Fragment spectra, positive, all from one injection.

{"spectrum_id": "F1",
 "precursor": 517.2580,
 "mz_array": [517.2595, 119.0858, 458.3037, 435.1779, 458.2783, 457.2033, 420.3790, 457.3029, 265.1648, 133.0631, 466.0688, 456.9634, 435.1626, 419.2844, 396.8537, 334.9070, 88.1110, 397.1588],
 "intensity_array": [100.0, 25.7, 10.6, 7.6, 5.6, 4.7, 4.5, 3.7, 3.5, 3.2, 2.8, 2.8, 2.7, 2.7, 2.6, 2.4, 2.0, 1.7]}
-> By mass alone: 119.0858 C9H11+, 88.1110 C5H14N+. Eluted at 1.9 min.

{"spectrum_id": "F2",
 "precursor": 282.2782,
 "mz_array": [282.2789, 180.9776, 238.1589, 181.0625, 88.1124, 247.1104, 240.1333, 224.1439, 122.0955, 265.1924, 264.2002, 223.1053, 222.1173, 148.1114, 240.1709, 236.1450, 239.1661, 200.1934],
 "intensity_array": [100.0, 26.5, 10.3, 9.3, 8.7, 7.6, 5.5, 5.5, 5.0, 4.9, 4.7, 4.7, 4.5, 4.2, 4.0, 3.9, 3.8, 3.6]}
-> Tentative composition C18H36NO+. Eluted at 1.9 min.

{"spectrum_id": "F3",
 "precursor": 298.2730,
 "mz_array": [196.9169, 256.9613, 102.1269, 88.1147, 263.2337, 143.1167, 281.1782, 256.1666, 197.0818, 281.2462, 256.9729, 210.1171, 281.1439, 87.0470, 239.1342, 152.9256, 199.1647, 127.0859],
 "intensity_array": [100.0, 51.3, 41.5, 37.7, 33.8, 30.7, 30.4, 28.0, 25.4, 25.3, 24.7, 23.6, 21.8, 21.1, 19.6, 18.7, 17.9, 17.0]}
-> Tentative composition C18H36NO2+. Eluted at 1.9 min.

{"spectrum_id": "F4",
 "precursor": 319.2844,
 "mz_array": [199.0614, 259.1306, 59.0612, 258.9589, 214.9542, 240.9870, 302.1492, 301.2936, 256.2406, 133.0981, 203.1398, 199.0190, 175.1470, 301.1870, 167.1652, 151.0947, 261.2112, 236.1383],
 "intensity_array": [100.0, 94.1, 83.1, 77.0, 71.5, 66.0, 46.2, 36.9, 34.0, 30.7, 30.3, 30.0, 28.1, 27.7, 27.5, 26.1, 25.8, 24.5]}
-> By mass alone: 59.0612 C2H7N2+. Eluted at 1.9 min.

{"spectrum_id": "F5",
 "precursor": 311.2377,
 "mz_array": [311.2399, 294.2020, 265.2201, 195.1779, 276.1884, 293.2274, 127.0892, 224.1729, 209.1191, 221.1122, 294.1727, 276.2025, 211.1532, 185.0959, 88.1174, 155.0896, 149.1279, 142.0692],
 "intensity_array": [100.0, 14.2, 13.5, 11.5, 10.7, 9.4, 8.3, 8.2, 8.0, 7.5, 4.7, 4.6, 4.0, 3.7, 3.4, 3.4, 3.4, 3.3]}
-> Losses from the precursor: H2O to 293.2274. By mass alone: 149.1279 C6H17N2O2+. Eluted at 2.0 min.

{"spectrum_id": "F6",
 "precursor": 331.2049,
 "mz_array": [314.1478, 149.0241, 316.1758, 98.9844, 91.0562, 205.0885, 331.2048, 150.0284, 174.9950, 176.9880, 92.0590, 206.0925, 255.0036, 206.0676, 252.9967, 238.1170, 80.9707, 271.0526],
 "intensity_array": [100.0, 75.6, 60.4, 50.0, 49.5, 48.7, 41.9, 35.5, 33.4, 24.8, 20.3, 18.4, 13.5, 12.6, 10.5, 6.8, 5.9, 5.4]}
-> Tentative composition C24H27O+. Another ion of the same compound would help confirm this. Some main peaks are unassigned, so the spectrum may be mixed. Eluted at 2.0 min.

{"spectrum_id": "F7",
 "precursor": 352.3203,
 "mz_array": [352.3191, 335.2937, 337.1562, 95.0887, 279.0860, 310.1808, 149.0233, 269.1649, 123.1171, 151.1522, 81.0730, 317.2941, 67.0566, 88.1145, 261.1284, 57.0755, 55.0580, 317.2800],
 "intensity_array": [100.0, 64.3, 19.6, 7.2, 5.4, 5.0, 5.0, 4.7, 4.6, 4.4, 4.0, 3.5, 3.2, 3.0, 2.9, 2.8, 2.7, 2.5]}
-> Tentative composition C22H42NO2+. Estimated probability 0.86. Eluted at 2.0 min.
Assigned peaks: 352.3191: precursor; 335.2937: C22H39O2+ (loss of NH3); 123.1171: C9H15+

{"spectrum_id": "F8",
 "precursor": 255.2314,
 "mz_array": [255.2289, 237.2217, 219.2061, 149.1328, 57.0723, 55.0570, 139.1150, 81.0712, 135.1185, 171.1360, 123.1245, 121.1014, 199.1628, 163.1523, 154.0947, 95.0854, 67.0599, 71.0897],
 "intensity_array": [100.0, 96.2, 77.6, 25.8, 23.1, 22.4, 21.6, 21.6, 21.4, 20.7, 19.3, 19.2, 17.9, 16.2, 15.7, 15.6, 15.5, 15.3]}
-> Losses from the precursor: H2O to 237.2217. By mass alone: 95.0854 C7H11+. Eluted at 2.1 min.

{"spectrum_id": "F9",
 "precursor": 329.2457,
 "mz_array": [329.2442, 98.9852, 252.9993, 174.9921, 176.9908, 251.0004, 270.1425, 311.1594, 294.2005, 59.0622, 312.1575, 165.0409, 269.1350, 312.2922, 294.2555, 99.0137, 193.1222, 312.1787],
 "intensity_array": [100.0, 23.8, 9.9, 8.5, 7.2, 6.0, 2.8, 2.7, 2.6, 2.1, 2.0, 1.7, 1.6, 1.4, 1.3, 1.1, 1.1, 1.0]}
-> The ion is C20H34NaO2+. Another ion of the same compound would help confirm this. Eluted at 2.1 min.

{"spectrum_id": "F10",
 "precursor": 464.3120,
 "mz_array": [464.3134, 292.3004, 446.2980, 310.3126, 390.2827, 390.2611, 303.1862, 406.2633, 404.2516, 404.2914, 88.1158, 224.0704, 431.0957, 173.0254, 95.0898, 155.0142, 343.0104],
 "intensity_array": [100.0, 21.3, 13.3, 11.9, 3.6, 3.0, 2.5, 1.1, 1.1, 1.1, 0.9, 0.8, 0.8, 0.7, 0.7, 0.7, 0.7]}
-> Likely the lipid LPE O-18:2 (C23H46NO6P, [M+H]+). This scan alone may not settle the call. Estimated probability 0.76. Eluted at 2.1 min.
Assigned peaks: 464.3134: precursor; 404.2914: C21H43NO4P+ (loss of C2H4O2); 310.3126: C20H40NO+; 292.3004: C20H38N+

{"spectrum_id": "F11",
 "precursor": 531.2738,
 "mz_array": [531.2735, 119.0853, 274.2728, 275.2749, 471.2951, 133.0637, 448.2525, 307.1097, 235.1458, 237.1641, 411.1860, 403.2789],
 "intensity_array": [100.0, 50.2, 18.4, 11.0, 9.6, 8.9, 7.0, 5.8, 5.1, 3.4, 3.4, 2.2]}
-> By mass alone: 119.0853 C9H11+. Formula candidates: C25H43N2O8S+ 0.08. Eluted at 2.1 min.

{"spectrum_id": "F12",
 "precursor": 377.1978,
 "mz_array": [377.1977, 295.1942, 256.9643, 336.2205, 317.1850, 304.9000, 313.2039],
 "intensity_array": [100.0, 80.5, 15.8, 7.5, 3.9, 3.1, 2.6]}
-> Formula candidates: C20H30N2O3P+ 0.09. Eluted at 2.2 min.

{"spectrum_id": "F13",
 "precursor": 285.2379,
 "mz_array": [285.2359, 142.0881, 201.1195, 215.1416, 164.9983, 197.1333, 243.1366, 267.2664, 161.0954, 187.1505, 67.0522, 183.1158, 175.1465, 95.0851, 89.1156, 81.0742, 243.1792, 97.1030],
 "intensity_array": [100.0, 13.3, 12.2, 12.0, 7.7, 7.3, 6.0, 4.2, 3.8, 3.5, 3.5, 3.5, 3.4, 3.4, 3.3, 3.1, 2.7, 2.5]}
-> Unassigned. Eluted at 2.2 min.

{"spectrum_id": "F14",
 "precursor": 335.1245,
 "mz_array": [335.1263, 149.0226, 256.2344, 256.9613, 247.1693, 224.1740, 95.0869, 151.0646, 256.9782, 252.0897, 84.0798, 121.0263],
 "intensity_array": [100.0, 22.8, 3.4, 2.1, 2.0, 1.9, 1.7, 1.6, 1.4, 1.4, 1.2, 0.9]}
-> [M+Na]+ of C19H20O4; probably Benzyl butyl phthalate, CCCCOC(=O)c1ccccc1C(=O)OCc1ccccc1 or a near isomer. Likely class: Benzene and substituted derivatives. Another ion of the same compound would help confirm this. Estimated probability 0.80. Eluted at 2.2 min.
Assigned peaks: 335.1263: precursor; 149.0226: C8H5O3+; 121.0263: C5H6NaO2+

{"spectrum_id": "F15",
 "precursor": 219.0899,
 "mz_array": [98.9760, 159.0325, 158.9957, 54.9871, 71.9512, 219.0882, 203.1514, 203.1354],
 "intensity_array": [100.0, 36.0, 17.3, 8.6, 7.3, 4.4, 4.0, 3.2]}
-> Likely metal adduct ion. Estimated probability 0.71. Eluted at 2.3 min.

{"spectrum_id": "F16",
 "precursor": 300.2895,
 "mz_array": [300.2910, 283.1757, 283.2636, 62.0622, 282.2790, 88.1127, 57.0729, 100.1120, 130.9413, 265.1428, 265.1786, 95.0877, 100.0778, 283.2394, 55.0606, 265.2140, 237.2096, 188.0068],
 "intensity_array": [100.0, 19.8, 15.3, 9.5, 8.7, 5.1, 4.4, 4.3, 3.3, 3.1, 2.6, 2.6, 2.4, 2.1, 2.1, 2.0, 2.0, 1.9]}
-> [M+H]+ of C18H37NO2; a weak lead is Palmitoylethanolamide, CCCCCCCCCCCCCCCC(=O)NCCO or something close to it. Eluted at 2.3 min.

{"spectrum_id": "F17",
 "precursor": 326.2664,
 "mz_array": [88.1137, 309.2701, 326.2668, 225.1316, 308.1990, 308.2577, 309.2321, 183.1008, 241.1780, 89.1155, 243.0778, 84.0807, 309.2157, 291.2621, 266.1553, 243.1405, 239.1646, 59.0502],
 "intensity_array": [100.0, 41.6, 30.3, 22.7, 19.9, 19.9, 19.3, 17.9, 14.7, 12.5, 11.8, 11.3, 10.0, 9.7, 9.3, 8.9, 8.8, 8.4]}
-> Tentative composition C19H36NO3+. This scan alone may not settle the call. Eluted at 2.3 min.

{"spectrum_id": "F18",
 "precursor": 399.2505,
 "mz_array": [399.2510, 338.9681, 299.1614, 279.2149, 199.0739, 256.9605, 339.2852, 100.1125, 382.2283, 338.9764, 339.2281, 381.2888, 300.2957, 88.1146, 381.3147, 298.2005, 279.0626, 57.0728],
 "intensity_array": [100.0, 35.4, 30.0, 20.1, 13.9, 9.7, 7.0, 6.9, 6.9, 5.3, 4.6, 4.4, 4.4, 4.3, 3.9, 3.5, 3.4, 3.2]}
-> Tentative composition C18H40O7P+. Eluted at 2.3 min.

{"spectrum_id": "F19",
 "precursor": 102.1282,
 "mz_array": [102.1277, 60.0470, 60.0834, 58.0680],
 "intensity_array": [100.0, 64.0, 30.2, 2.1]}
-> Tentative composition C6H16N+. Eluted at 2.3 min.

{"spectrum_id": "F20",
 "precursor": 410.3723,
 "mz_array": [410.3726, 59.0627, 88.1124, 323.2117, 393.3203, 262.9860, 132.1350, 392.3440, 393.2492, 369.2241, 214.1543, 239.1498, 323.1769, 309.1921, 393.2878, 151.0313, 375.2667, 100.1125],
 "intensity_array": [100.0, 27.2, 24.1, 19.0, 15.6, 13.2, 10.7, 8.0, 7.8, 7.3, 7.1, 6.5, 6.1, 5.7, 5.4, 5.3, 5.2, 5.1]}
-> By mass alone: 100.1125 C6H14N+, 88.1124 C5H14N+. Eluted at 2.3 min.

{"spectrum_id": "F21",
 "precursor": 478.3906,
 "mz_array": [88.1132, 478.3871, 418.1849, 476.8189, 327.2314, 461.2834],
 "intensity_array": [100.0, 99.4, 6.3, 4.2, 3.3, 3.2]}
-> The ion is C29H52NO4+. This scan alone may not settle the call. Eluted at 2.4 min.

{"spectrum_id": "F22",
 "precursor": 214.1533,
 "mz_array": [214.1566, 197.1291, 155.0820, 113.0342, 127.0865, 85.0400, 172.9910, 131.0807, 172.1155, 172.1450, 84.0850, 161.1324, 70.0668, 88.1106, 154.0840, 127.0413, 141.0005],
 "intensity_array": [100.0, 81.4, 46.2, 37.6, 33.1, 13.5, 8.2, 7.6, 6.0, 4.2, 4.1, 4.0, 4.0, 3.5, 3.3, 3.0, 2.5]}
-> Tentative composition C10H20N3O2+. Estimated probability 0.74. Eluted at 2.4 min.
Assigned peaks: 214.1566: precursor; 197.1291: C10H17N2O2+ (loss of NH3); 172.1450: C8H18N3O+ (loss of C2H2O); 155.0820: C7H11N2O2+ (loss of C3H9N); 131.0807: C5H11N2O2+ (loss of C5H9N); 127.0865: C6H11N2O+ (loss of C4H9NO); 113.0342: C4H5N2O2+; 85.0400: C3H5N2O+

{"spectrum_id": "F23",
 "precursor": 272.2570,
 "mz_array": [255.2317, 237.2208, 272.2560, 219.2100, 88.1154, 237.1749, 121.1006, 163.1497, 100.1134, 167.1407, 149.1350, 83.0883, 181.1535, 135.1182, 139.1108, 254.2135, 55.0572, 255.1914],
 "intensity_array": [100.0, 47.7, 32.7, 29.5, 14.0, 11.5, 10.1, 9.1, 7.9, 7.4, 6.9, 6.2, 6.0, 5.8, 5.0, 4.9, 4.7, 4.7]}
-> Losses from the precursor: NH3 to 255.2317, H2O + NH3 to 237.2208. Formula candidates: C16H34NO2+ 0.71. The first would be C16H33NO2 as [M+H]+. Assuming C16H34NO2+: fragments: 255.2317 C16H31O2+, 237.2208 C16H29O+, 219.2100 C16H27+, 139.1108 C9H15O+, 121.1006 C9H13+. Eluted at 2.4 min.

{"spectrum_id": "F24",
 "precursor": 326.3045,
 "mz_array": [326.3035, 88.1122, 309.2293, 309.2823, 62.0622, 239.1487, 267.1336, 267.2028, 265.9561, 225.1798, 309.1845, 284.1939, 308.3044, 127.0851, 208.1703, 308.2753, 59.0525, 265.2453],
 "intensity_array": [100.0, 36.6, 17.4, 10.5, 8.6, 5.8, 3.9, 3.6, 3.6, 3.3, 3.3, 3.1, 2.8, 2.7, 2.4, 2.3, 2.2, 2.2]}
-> C20H40NO2+; most likely C20H39NO2 as [M+H]+. No structure assigned. Eluted at 2.5 min.

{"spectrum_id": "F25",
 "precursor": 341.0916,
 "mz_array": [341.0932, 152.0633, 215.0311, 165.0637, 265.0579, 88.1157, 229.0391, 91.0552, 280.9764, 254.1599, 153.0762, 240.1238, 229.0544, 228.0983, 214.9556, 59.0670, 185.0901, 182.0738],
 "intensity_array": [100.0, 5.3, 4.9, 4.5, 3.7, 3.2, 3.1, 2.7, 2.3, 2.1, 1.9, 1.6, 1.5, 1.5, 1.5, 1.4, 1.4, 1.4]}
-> Tentative composition C19H18O4P+. Eluted at 2.5 min.

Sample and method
Source: Mus musculus
Study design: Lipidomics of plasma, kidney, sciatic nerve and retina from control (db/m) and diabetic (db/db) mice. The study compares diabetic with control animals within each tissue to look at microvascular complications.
Health: control
Enos background: +/+
Genotype: db/m
Material: retina
Dataset: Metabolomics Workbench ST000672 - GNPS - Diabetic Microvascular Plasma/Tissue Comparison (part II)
